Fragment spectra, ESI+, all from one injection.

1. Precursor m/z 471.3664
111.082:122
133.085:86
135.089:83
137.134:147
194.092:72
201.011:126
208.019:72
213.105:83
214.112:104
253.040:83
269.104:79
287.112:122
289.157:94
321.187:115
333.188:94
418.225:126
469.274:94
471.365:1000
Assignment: Tentative composition C25H52NaO6+. This ion alone may not settle the call. Elutes at 454 s.

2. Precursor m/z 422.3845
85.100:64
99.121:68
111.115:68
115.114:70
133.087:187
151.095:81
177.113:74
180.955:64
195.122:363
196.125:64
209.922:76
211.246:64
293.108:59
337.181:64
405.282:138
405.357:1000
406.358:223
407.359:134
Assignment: Tentative composition C23H52NO5+. Elutes at 462 s.
Assigned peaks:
  405.357: C23H49O5+
  195.122: C8H19O5+
  111.115: C8H15+
  85.100: C6H13+
Possible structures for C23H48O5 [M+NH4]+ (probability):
  0.38 2-[2-[2-(2-pentadecoxyethoxy)ethoxy]ethoxy]ethanol, CCCCCCCCCCCCCCCOCCOCCOCCOCCO
  0.62 other

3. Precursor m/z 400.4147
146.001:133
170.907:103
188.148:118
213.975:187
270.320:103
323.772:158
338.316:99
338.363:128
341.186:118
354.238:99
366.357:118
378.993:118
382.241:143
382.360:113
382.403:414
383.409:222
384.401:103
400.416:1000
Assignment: Tentative composition C25H54NO2+. Elutes at 465 s.

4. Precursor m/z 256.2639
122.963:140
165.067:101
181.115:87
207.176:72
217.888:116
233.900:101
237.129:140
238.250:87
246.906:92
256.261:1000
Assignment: Tentative composition C16H34NO+. A better scan would help confirm this. Elutes at 475 s.

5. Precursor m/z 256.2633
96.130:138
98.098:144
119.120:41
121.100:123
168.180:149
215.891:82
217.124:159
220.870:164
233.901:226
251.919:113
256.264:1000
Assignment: Tentative composition C16H34NO+. A better scan would help confirm this. Elutes at 476 s.

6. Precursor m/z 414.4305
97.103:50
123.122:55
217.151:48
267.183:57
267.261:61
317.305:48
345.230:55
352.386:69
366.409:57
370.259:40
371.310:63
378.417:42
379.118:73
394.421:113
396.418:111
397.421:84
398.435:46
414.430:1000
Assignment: Tentative composition C26H56NO2+. Elutes at 486 s.

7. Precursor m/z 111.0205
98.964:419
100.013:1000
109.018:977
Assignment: Tentative composition C2H8O3P+. A better scan would help confirm this. Much of the strong signal is not assigned to this ion. Elutes at 491 s.

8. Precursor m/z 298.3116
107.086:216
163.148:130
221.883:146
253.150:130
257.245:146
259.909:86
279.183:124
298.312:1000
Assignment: Tentative composition C19H40NO+. A better scan would help confirm this. Elutes at 493 s.

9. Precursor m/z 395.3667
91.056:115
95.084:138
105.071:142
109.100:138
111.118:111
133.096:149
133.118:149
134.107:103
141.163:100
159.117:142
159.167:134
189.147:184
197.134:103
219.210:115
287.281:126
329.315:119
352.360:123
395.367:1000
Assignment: Tentative composition C29H47+. A better scan would help confirm this. Elutes at 506 s.

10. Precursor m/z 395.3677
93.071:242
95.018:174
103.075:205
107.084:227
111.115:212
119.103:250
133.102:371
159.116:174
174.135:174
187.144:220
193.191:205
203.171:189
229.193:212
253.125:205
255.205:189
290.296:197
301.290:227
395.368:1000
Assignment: Tentative composition C29H47+. A better scan would help confirm this. Elutes at 507 s.

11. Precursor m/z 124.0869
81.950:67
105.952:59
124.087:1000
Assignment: Tentative composition C6H10N3+. A better scan would help confirm this. Elutes at 512 s.

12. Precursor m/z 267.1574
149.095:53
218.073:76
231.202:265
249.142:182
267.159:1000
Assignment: Ion formula C15H23O4+; adduct and structure open. A better scan would help confirm this. Elutes at 518 s.

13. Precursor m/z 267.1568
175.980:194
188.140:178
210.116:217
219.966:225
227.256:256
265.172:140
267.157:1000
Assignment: Tentative composition C15H23O4+. A better scan would help confirm this. Elutes at 529 s.

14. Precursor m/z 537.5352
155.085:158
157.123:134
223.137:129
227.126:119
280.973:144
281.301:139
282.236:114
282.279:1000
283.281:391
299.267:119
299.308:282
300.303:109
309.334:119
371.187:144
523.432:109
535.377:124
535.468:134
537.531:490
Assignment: Ion formula C34H69N2O2+; adduct and structure open. A better scan would help confirm this. Elutes at 534 s.

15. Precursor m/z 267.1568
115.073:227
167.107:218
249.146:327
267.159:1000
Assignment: Tentative composition C15H23O4+. A better scan would help confirm this. Elutes at 539 s.

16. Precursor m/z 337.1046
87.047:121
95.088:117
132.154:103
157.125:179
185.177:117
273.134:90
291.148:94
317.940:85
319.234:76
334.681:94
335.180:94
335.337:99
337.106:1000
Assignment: Tentative composition C18H18NaO5+. This ion alone may not settle the call. Elutes at 540 s.

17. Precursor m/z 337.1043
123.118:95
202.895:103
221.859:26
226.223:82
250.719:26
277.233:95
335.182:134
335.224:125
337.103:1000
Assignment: Ion formula C18H18NaO5+; adduct and structure open. This ion alone may not settle the call. Elutes at 541 s.

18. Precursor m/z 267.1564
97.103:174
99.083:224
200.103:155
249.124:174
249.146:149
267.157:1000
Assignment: Tentative composition C15H23O4+. A better scan would help confirm this. Elutes at 564 s.
Assigned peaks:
  267.157: precursor
  249.146: C15H21O3+
  97.103: C7H13+

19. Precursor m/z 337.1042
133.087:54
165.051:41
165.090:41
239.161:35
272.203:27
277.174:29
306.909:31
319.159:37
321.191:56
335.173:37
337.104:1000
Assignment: Tentative composition C18H18NaO5+. This ion alone may not settle the call. Elutes at 576 s.

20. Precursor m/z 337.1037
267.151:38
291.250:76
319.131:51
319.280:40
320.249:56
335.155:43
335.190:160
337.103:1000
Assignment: Tentative composition C18H18NaO5+. This ion alone may not settle the call. Elutes at 578 s.

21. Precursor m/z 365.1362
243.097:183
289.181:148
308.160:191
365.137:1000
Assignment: Tentative composition C29H17+. May be an in-source fragment. Elutes at 586 s.

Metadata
Organism or sample type: Homo sapiens
Acquired on: maXis
Study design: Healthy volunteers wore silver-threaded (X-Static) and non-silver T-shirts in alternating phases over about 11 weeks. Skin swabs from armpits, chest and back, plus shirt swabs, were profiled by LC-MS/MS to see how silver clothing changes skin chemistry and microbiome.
Sample metadata: clinical group: healthy; time: Week 8; method: reverse phase C18, positive ESI, Maxis Impact II; material: skin swab, armpit
Study: Lululemon clothes study
